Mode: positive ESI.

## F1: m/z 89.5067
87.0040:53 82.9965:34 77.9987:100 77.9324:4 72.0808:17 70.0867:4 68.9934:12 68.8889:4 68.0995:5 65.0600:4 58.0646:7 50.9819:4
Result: Not annotated. Retention time: 11.2 min.

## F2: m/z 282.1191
238.8699:7 220.8595:16 194.8801:28 170.8800:4 150.0775:100[C6H8N5+ (loss of C5H8O4)] 120.0237:8
Result: Ion formula probably C11H16N5O4+. Retention time: 11.2 min.

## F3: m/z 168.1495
149.9191:3 141.1387:100[C8H17N2+ (loss of HCN)] 123.9481:5 120.0237:27 72.0808:4
Result: C9H18N3+; most likely C9H17N3 as [M+H]+. No structure assigned. Retention time: 11.4 min.

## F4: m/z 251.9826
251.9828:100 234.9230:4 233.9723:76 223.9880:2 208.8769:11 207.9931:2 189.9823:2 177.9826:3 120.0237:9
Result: Mass differences fit H2O to 233.9723. Tentative formulas, best first: C8H8Cl2NO4+ (53% of fragment height). Retention time: 12.1 min.

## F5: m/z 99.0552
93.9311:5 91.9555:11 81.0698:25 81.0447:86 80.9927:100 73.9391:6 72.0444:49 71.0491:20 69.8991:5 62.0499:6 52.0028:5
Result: C4H7N2O+; most likely C4H6N2O as [M+H]+. No structure assigned. Retention time: 12.2 min.

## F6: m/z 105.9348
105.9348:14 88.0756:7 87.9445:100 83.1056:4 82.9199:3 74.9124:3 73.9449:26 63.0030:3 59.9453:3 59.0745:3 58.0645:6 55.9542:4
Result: Likely inorganic or metal-containing ion. Retention time: 12.4 min.

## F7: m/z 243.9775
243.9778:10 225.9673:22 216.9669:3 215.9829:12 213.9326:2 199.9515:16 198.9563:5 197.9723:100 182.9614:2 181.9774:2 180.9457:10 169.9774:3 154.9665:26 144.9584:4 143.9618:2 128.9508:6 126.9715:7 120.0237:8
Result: Likely inorganic or metal-containing ion. Retention time: 12.9 min.

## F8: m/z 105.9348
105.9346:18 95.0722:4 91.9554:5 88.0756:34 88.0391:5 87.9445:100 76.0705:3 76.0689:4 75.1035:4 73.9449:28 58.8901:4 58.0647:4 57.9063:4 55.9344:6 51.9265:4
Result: Likely inorganic or metal-containing ion. Retention time: 12.9 min.

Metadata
Source given for the study: environmental samples
Instrument: LTQ Orbitrap Velos Pro
Study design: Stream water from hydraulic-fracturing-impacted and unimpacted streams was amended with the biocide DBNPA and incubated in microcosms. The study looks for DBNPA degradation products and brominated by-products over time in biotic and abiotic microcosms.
Preparation in this study: Filtered stream water, nano-HPLC on in-house C18 column (ACN/water/formic acid gradient), LTQ Orbitrap Velos Pro, positive ESI, data-dependent top 5 CID MS2.
Material: stream water
Treatment: DBNPA biocide
Setting: West Elk stream
Time: day 21
Health: hydraulic fracturing unimpacted
Microcosm type: biotic
Dataset: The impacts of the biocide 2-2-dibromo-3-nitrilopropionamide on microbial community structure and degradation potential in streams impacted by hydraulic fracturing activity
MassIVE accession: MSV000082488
